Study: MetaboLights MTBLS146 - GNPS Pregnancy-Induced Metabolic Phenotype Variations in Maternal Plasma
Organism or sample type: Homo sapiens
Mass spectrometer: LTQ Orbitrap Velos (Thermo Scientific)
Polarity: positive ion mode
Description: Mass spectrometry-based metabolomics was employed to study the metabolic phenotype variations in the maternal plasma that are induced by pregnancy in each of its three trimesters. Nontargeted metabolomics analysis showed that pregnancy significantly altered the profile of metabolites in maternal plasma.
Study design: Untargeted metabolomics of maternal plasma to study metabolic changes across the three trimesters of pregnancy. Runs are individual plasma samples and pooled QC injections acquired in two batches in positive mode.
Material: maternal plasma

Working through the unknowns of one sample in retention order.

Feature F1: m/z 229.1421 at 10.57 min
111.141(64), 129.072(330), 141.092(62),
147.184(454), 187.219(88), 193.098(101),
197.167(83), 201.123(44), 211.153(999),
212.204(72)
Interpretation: Ion formula probably C12H21O4+. A better scan would help confirm this. Some main peaks are unassigned, so the spectrum may be mixed.

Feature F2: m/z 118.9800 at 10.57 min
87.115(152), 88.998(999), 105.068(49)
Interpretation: Reads as inorganic or metal-containing ion. A better scan would help confirm this.

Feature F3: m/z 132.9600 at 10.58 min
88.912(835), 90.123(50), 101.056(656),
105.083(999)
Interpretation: Reads as inorganic or metal-containing ion. A better scan would help confirm this.

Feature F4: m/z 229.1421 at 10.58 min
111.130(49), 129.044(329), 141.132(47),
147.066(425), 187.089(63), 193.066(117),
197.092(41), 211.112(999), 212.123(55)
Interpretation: Ion formula C12H21O4+; adduct and structure open. A better scan would help confirm this. Some main peaks are unassigned, so the spectrum may be mixed.

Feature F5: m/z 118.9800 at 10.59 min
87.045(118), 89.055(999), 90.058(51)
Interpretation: Reads as inorganic or metal-containing ion. A better scan would help confirm this.

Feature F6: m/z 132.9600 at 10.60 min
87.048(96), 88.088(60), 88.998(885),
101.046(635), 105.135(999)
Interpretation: Reads as inorganic or metal-containing ion. A better scan would help confirm this.

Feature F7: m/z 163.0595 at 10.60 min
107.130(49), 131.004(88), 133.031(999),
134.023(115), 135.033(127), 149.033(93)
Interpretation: Ion formula probably C6H11O5+. A better scan would help confirm this. Some main peaks are unassigned, so the spectrum may be mixed.

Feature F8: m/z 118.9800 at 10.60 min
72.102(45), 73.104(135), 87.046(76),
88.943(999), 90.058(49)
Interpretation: Reads as inorganic or metal-containing ion.

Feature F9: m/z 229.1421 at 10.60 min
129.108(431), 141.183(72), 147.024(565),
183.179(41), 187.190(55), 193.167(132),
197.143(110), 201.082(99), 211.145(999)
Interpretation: Ion formula probably C12H21O4+. A better scan would help confirm this. Some main peaks are unassigned, so the spectrum may be mixed.

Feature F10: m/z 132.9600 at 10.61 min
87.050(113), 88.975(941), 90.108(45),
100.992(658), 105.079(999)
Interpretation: Reads as inorganic or metal-containing ion. A better scan would help confirm this.

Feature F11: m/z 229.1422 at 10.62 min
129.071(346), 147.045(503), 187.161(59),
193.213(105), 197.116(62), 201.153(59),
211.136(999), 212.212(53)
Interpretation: Ion formula probably C12H21O4+. A better scan would help confirm this. Some main peaks are unassigned, so the spectrum may be mixed.

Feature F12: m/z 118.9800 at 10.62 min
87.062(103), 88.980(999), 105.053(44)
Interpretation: Reads as inorganic or metal-containing ion. A better scan would help confirm this.

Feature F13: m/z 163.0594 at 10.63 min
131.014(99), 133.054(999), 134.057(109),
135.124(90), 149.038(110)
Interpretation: Ion formula probably C6H11O5+. A better scan would help confirm this. Some main peaks are unassigned, so the spectrum may be mixed.

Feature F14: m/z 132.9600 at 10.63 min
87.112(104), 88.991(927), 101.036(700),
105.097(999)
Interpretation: Reads as inorganic or metal-containing ion. A better scan would help confirm this.

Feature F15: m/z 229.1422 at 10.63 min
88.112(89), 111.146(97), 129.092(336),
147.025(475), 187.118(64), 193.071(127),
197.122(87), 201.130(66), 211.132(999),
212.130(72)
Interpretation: Ion formula probably C12H21O4+. A better scan would help confirm this.
